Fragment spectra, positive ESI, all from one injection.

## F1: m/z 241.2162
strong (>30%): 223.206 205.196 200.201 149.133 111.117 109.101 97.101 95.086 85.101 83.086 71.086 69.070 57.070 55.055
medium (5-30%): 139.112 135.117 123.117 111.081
The ion is C15H29O2+. tR 4.9 min.
Peaks: 223.206: C15H27O+ (loss of H2O); 205.196: C15H25+ (loss of 2 H2O); 139.112: C9H15O+; 123.117: C9H15+; 111.117: C8H15+; 111.081: C7H11O+; 109.101: C8H13+; 97.101: C7H13+; 95.086: C7H11+; 85.101: C6H13+; 83.086: C6H11+; 71.086: C5H11+; 69.070: C5H9+; 57.070: C4H9+; 55.055: C4H7+

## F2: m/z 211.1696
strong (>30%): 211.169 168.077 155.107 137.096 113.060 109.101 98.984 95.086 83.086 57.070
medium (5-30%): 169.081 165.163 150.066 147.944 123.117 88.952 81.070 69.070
Ion C13H23O2+, likely [M+H]+ of C13H22O2; structure open. tR 4.3 min.
Peaks: 211.169: precursor; 165.163: C12H21+ (loss of CH2O2); 155.107: C9H15O2+ (loss of C4H8); 137.096: C9H13O+ (loss of C4H10O); 123.117: C9H15+ (loss of C4H8O2); 113.060: C6H9O2+ (loss of C7H14); 109.101: C8H13+; 95.086: C7H11+; 83.086: C6H11+; 81.070: C6H9+; 69.070: C5H9+; 57.070: C4H9+

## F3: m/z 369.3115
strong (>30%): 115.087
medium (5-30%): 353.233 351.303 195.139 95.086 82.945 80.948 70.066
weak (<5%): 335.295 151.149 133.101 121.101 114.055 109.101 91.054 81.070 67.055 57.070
[M+H-H2O]+ of C21H42N2O4; a weak lead is 3-hydroxyhexadecanoyl ornithine, CCCCCCCCCCCCCC(O)CC(=O)NC(CCCN)C(=O)O or something close to it. Class: Carboxylic acids and derivatives. tR 4.5 min.
Peaks: 195.139: C12H19O2+; 115.087: C5H11N2O+; 109.101: C8H13+; 95.086: C7H11+; 70.066: C4H8N+
Ranked candidates: 3-hydroxyhexadecanoyl ornithine, CCCCCCCCCCCCCC(O)CC(=O)NC(CCCN)C(=O)O as [M+H-H2O]+: 0.06; 3-hydroxy-N-[(3R)-2-oxopiperidin-3-yl]hexadecanamide, CCCCCCCCCCCCCC(O)CC(=O)NC1CCCNC1=O as [M+H]+: 0.05; something else: 0.89

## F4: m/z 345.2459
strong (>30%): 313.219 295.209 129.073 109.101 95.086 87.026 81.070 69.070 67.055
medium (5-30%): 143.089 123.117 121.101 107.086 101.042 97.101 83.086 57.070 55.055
Ion C19H37O3S+, likely [M+H]+ of C19H36O3S; structure open. tR 5.0 min.
Peaks: 313.219: C18H33O2S+ (loss of CH4O); 295.209: C18H31OS+ (loss of CH6O2); 143.089: C8H15S+; 129.073: C7H13S+; 123.117: C9H15+; 121.101: C9H13+; 109.101: C8H13+; 107.086: C8H11+; 101.042: C5H9S+; 97.101: C7H13+; 95.086: C7H11+; 87.026: C4H7S+; 83.086: C6H11+; 81.070: C6H9+; 69.070: C5H9+; 67.055: C5H7+; 57.070: C4H9+; 55.055: C4H7+

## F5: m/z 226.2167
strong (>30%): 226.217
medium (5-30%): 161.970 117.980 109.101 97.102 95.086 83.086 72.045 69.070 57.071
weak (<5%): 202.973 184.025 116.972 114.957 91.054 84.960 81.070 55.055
Ion C14H28NO+, likely [M+H]+ of C14H27NO; structure open. tR 4.7 min.
Peaks: 226.217: precursor; 109.101: C8H13+; 97.102: C7H13+; 95.086: C7H11+; 91.054: C7H7+; 83.086: C6H11+; 81.070: C6H9+; 72.045: C3H6NO+; 69.070: C5H9+; 57.071: C4H9+; 55.055: C4H7+

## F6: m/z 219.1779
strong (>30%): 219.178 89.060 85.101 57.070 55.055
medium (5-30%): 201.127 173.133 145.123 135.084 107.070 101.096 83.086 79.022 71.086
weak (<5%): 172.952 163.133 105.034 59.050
Ion C12H27OS+, likely [M+H]+ of C12H26OS; structure open. tR 4.0 min.
Peaks: 219.178: precursor; 135.084: C6H15OS+ (loss of C6H12); 101.096: C6H13O+; 85.101: C6H13+; 83.086: C6H11+; 79.022: C2H7OS+; 71.086: C5H11+; 57.070: C4H9+; 55.055: C4H7+

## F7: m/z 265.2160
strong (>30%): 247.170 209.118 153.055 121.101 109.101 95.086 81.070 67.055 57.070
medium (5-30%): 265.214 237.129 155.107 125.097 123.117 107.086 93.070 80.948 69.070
The ion is C17H29O2+. tR 4.5 min.
Peaks: 265.214: precursor; 155.107: C9H15O2+; 125.097: C8H13O+; 123.117: C9H15+; 121.101: C9H13+; 109.101: C8H13+; 107.086: C8H11+; 95.086: C7H11+; 93.070: C7H9+; 81.070: C6H9+; 69.070: C5H9+; 67.055: C5H7+; 57.070: C4H9+

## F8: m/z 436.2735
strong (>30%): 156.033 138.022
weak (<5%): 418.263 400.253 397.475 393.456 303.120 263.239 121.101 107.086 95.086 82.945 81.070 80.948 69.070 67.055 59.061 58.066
Best ion formula, uncertain: C21H42NO6S+. tR 4.1 min.
Peaks: 156.033: C3H10NO4S+; 138.022: C3H8NO3S+; 95.086: C7H11+; 81.070: C6H9+

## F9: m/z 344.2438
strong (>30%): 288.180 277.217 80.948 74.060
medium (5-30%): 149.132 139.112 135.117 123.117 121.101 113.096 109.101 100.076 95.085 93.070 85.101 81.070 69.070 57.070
Best ion formula, uncertain: C18H34NO5+. tR 5.1 min.
Peaks: 288.180: C14H26NO5+ (loss of C4H8); 149.132: C11H17+; 139.112: C9H15O+; 135.117: C10H15+; 123.117: C9H15+; 121.101: C9H13+; 113.096: C7H13O+; 109.101: C8H13+; 100.076: C5H10NO+; 95.085: C7H11+; 93.070: C7H9+; 85.101: C6H13+; 81.070: C6H9+; 74.060: C3H8NO+; 69.070: C5H9+; 57.070: C4H9+

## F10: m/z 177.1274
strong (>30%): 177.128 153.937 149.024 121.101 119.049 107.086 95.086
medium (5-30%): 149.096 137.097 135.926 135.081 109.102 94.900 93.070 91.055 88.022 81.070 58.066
Ion C12H17O+, likely [M+H]+ of C12H16O; structure open. tR 4.6 min.
Peaks: 177.128: precursor; 149.096: C10H13O+ (loss of C2H4); 137.097: C9H13O+ (loss of C3H4); 135.081: C9H11O+ (loss of C3H6); 121.101: C9H13+ (loss of C3H4O); 119.049: C8H7O+ (loss of C4H10); 109.102: C8H13+ (loss of C4H4O); 107.086: C8H11+ (loss of C4H6O); 95.086: C7H11+ (loss of C5H6O); 93.070: C7H9+ (loss of C5H8O); 91.055: C7H7+ (loss of C5H10O); 81.070: C6H9+ (loss of C6H8O)

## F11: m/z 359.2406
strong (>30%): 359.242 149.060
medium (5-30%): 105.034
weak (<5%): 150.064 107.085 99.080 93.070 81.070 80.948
Best ion formula, uncertain: C17H36NaO6+. This ion alone may not settle the call. tR 4.0 min.

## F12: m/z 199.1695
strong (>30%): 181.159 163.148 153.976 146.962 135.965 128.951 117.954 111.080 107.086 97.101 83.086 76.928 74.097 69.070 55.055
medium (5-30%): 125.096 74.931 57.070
Ion C12H23O2+, likely [M+H]+ of C12H22O2; structure open. tR 4.2 min.
Peaks: 181.159: C12H21O+ (loss of H2O); 163.148: C12H19+ (loss of 2 H2O); 125.096: C8H13O+ (loss of C4H10O); 111.080: C7H11O+ (loss of C5H12O); 107.086: C8H11+ (loss of C4H12O2); 97.101: C7H13+; 83.086: C6H11+; 69.070: C5H9+; 57.070: C4H9+; 55.055: C4H7+

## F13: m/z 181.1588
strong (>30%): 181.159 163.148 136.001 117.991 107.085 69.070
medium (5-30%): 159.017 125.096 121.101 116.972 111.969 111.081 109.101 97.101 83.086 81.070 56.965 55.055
The ion is C12H21O+. Much of the strong signal is not assigned to this ion. tR 4.2 min.

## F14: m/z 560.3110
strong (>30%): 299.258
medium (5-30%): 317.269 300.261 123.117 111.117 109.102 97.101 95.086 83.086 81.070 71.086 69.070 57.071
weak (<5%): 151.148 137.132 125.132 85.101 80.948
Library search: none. No confident formula. Fragments with one fitting formula: 123.117 C9H15+, 111.117 C8H15+, 109.102 C8H13+, 97.101 C7H13+, 95.086 C7H11+, 83.086 C6H11+, 81.070 C6H9+, 71.086 C5H11+, 69.070 C5H9+, 57.071 C4H9+. tR 4.1 min.

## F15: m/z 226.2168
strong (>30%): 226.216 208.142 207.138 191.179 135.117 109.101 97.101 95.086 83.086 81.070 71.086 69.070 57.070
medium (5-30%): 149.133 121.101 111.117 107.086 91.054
The ion is C14H28NO+. tR 4.1 min.
Peaks: 226.216: precursor; 191.179: C14H23+ (loss of H2O + NH3); 149.133: C11H17+ (loss of C3H11NO); 121.101: C9H13+; 111.117: C8H15+; 109.101: C8H13+; 107.086: C8H11+; 97.101: C7H13+; 95.086: C7H11+; 91.054: C7H7+; 83.086: C6H11+; 81.070: C6H9+; 71.086: C5H11+; 69.070: C5H9+; 57.070: C4H9+

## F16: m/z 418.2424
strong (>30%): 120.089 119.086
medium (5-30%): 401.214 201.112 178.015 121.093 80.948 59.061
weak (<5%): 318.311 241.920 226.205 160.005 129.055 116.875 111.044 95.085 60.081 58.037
Best ion formula, uncertain: C20H36NO8+. This ion alone may not settle the call. tR 3.9 min.

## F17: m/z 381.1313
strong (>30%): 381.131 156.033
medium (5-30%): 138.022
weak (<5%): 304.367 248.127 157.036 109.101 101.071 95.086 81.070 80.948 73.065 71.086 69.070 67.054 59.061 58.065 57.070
Best ion formula, uncertain: C20H22NaO6+. This scan alone may not settle the call. tR 4.1 min.

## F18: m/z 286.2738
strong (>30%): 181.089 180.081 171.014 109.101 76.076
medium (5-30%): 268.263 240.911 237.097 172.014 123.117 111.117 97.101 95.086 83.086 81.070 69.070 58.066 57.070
The ion is C17H36NO2+. tR 4.6 min.
Peaks: 268.263: C17H34NO+ (loss of H2O); 123.117: C9H15+; 111.117: C8H15+; 109.101: C8H13+; 97.101: C7H13+; 95.086: C7H11+; 83.086: C6H11+; 81.070: C6H9+; 69.070: C5H9+; 57.070: C4H9+

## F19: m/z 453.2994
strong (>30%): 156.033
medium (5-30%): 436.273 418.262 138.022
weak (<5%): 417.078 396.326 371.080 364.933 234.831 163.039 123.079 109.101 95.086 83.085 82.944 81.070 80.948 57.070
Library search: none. Tentative formulas, best first: C21H45N2O6S+ (score 0.21, explains 70%); C23H42N4O3P+ (score 0.13, explains 74%). Neutral losses: NH3 to 436.273. tR 4.3 min.

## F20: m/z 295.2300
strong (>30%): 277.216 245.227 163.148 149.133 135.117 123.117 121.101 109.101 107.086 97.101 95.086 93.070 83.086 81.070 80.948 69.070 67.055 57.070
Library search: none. No confident formula. Fragments with one fitting formula: 95.086 C7H11+, 93.070 C7H9+, 83.086 C6H11+, 81.070 C6H9+, 69.070 C5H9+, 67.055 C5H7+, 57.070 C4H9+. tR 4.6 min.

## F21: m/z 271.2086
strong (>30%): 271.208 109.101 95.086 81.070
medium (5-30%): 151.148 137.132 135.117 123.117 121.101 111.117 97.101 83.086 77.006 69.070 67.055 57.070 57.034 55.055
Ion C16H31OS+, likely [M+H]+ of C16H30OS; structure open. This scan alone may not settle the call. tR 4.4 min.
Peaks: 271.208: precursor; 151.148: C11H19+; 137.132: C10H17+; 135.117: C10H15+; 123.117: C9H15+; 121.101: C9H13+; 111.117: C8H15+; 109.101: C8H13+; 97.101: C7H13+; 95.086: C7H11+; 83.086: C6H11+; 81.070: C6H9+; 77.006: C2H5OS+; 69.070: C5H9+; 67.055: C5H7+; 57.070: C4H9+; 57.034: C3H5O+; 55.055: C4H7+

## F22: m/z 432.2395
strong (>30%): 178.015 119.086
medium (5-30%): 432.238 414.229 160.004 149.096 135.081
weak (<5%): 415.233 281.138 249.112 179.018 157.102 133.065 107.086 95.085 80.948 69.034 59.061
Ion C19H39NNaO6S+, likely [M+Na]+ of C19H39NO6S; structure open. tR 4.2 min.
Peaks: 432.238: precursor; 414.229: C19H37NNaO5S+ (loss of H2O); 160.004: C3H7NNaO3S+; 149.096: C10H13O+; 135.081: C9H11O+; 133.065: C9H9O+; 119.086: C9H11+

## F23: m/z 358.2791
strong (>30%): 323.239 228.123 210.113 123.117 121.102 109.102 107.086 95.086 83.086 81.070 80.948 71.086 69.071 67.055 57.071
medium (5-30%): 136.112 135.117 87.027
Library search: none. No confident formula. Fragments with one fitting formula: 136.112 C9H14N+, 135.117 C10H15+, 123.117 C9H15+, 121.102 C9H13+, 109.102 C8H13+, 107.086 C8H11+, 95.086 C7H11+, 83.086 C6H11+, 81.070 C6H9+, 71.086 C5H11+, 69.071 C5H9+, 67.055 C5H7+, 57.071 C4H9+. tR 4.4 min.

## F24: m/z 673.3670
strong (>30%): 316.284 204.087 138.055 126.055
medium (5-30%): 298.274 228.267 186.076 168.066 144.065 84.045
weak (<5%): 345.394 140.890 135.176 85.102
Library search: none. No confident formula. Fragments with one fitting formula: 144.065 C6H10NO3+, 84.045 C4H6NO+. tR 3.7 min.

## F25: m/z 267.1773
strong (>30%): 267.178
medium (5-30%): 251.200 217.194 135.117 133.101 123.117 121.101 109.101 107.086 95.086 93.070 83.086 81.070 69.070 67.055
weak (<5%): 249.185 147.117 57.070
Best ion formula, uncertain: C16H27OS+. This scan alone may not settle the call. tR 3.9 min.
Peaks: 267.178: precursor; 217.194: C16H25+ (loss of H2OS); 147.117: C11H15+; 135.117: C10H15+; 133.101: C10H13+; 123.117: C9H15+; 121.101: C9H13+; 109.101: C8H13+; 107.086: C8H11+; 95.086: C7H11+; 93.070: C7H9+; 83.086: C6H11+; 81.070: C6H9+; 69.070: C5H9+; 67.055: C5H7+; 57.070: C4H9+

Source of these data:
Source given for the study: environmental samples
Instrument: Q Exactive
Preparation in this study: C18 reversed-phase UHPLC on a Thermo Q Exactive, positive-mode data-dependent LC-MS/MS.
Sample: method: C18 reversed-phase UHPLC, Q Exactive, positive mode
Project: EMP 500 Metabolomics
Tags: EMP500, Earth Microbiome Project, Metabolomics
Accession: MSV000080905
